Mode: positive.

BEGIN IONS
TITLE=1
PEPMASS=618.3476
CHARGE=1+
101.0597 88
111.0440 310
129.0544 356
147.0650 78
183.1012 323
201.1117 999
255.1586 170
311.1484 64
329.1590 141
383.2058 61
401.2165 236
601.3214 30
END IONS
Likely (AA-BD)3 cyclic, O=C1CCCCC(=O)OCCCCOC(=O)CCCCC(=O)OCCCCOC(=O)CCCCC(=O)OCCCCO1 (C30H48O12, [M+NH4]+). Likely class: Carboxylic acids and derivatives. Estimated probability 0.82. Eluted at 9.2 min.
Chance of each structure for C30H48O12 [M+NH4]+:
  (AA-BD)3 cyclic, O=C1CCCCC(=O)OCCCCOC(=O)CCCCC(=O)OCCCCOC(=O)CCCCC(=O)OCCCCO1, p=0.82
  other, p=0.18
Peaks:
  101.0597 C5H9O2+
  111.0440 C6H7O2+
  129.0544 C6H9O3+
  147.0650 C6H11O4+
  183.1012 C10H15O3+
  201.1117 C10H17O4+
  255.1586 C14H23O4+
  311.1484 C16H23O6+
  329.1590 C16H25O7+
  383.2058 C20H31O7+
  401.2165 C20H33O8+

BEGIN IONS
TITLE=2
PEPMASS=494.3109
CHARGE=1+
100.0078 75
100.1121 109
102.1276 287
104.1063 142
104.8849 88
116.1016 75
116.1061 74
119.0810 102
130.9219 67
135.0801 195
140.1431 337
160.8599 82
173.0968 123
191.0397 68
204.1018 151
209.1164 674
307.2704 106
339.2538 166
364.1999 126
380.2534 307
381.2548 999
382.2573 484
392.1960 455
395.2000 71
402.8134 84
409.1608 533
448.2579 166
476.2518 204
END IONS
Best ion formula, uncertain: C27H44NO7+. A better scan would help confirm this. Estimated probability 0.79. Eluted at 9.3 min.
Peaks:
  135.0801 C9H11O+
  173.0968 C12H13O+
  204.1018 C12H14NO2+
  209.1164 C12H17O3+
  339.2538 C20H35O4+
  380.2534 C22H36O5+•

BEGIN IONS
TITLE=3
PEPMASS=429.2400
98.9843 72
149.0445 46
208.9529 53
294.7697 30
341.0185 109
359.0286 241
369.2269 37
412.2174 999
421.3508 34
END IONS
Reads as siloxane background ion. A better scan would help confirm this. Estimated probability 0.93. Eluted at 9.3 min.

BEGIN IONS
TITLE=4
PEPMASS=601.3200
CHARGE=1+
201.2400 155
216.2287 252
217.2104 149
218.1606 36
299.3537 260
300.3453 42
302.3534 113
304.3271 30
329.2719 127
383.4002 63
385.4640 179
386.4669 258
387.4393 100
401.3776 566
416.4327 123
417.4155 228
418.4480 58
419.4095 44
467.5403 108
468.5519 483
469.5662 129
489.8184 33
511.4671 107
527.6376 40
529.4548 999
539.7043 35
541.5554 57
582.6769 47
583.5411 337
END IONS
Composition C30H49O12+; not identified further. A better scan would help confirm this. Some main peaks are unassigned, so the spectrum may be mixed. Eluted at 9.4 min.

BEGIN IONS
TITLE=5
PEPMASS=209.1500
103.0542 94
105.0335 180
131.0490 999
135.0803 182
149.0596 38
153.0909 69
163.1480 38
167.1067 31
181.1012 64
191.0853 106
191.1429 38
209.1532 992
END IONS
Best ion formula, uncertain: C13H21O2+. Eluted at 9.4 min.

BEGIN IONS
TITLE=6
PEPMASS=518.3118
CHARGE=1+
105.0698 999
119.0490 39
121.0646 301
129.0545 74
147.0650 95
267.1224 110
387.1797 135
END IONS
Tentative formulas, best first: C29H44NO7+ (100% of fragment height). Fragments with one fitting formula: 105.0698 C8H9+. Eluted at 9.5 min.

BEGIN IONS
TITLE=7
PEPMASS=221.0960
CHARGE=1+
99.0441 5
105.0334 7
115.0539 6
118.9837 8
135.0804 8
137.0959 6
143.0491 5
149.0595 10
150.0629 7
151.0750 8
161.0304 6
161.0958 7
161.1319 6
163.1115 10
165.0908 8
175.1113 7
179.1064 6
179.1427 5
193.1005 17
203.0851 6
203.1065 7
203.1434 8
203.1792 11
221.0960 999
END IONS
Ion C16H13O+, likely [M+H]+ of C16H12O; structure open. Eluted at 9.5 min.

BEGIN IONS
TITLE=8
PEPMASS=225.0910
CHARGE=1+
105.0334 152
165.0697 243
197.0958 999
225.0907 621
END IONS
[M+H-H2O]+ of C15H14O3; best candidate, uncertain: methyl 2-hydroxy-2,2-diphenylacetate, COC(=O)C(O)(c1ccccc1)c1ccccc1. Estimated probability 0.69. Eluted at 9.5 min.
Chance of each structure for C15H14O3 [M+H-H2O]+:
  methyl 2-hydroxy-2,2-diphenylacetate, COC(=O)C(O)(c1ccccc1)c1ccccc1, p=0.69
  other, p=0.31
Peaks:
  105.0334 C7H5O+
  165.0697 C13H9+ (loss of C2H4O2)
  197.0958 C14H13O+ (loss of CO)
  225.0907 precursor

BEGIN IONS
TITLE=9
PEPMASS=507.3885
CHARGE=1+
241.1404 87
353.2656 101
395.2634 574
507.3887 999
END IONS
Tentative formulas, best first: C28H51N4O4+ (100% of fragment height). Eluted at 9.5 min.

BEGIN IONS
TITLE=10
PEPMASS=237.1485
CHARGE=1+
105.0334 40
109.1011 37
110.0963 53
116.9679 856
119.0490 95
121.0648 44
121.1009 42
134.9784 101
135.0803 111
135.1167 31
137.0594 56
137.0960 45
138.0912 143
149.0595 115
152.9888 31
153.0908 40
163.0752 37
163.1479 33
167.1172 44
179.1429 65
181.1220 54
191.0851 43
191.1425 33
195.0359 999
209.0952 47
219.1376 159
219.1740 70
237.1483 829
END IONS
Ion C14H21O3+, likely [M+H]+ of C14H20O3; structure open. Some main peaks are unassigned, so the spectrum may be mixed. Eluted at 9.6 min.

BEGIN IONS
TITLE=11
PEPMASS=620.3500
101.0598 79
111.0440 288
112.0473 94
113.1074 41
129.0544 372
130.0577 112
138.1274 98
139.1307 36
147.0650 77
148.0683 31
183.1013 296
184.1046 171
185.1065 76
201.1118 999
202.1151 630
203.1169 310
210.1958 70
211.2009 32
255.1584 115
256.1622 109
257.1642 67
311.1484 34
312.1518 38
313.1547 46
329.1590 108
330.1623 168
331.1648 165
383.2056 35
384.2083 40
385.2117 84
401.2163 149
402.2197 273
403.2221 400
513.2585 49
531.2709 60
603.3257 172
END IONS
Tentative formulas, best first: C30H51N3NaO9+ (97% of fragment height). Mass differences fit NH3 to 603.3257. Fragments with one fitting formula: 138.1274 C9H16N+, 101.0598 C5H9O2+. Eluted at 9.6 min.

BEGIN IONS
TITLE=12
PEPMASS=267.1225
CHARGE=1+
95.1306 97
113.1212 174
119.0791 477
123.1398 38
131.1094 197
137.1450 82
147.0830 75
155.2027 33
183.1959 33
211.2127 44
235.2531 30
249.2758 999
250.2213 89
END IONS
Best ion formula, uncertain: C14H19O5+. A better scan would help confirm this. Some main peaks are unassigned, so the spectrum may be mixed. Eluted at 9.7 min.

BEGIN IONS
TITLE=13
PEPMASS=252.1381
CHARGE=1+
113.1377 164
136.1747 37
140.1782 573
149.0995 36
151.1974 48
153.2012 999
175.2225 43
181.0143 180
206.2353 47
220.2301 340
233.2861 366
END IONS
Composition C17H18NO+; not identified further. A better scan would help confirm this. Some main peaks are unassigned, so the spectrum may be mixed. Eluted at 9.8 min.

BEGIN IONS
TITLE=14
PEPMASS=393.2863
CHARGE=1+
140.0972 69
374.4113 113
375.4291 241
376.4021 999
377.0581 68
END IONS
Best ion formula, uncertain: C21H37N4O3+. A better scan would help confirm this. Some main peaks are unassigned, so the spectrum may be mixed. Eluted at 9.8 min.

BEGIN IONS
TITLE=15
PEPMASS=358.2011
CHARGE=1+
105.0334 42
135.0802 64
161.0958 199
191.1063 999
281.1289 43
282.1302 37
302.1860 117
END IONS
Likely Bisphenol A diglycidyl ether, CC(C)(c1ccc(OCC2CO2)cc1)c1ccc(OCC2CO2)cc1 (C21H24O4, [M+NH4]+). Likely class: Benzene and substituted derivatives. Estimated probability 0.88. Eluted at 9.8 min.
Chance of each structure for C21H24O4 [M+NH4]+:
  Bisphenol A diglycidyl ether, CC(C)(c1ccc(OCC2CO2)cc1)c1ccc(OCC2CO2)cc1, p=0.88
  other, p=0.12
Peaks:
  105.0334 C7H5O+
  135.0802 C9H11O+
  161.0958 C11H13O+
  191.1063 C12H15O2+
  302.1860 C19H26O3+•

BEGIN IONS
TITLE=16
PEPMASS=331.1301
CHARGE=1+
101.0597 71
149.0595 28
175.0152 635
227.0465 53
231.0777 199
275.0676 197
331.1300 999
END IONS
Best ion formula, uncertain: C15H24O6P+. Estimated probability 0.50. Eluted at 9.9 min.
Chance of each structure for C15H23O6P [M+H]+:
  CCCCOP(=O)(OCC1(CO)COC1)Oc1ccccc1 (in silico), p=0.15
  other, p=0.85
Peaks:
  101.0597 C5H9O2+
  149.0595 C9H9O2+
  175.0152 C6H8O4P+
  227.0465 C10H12O4P+
  231.0777 C10H16O4P+
  275.0676 C11H16O6P+ (loss of C4H8)
  331.1300 precursor

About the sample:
Species: Homo sapiens
Instrument: LTQ Orbitrap Velos
Study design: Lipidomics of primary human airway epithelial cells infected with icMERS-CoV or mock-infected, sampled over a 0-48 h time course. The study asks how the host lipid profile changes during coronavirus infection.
This injection: material: primary human airway epithelial cells; method: lipidomics LC-MS/MS positive mode, HSS T3 column, LTQ Orbitrap Velos; treatment: icMERS-CoV infection; time: 48 h
Project: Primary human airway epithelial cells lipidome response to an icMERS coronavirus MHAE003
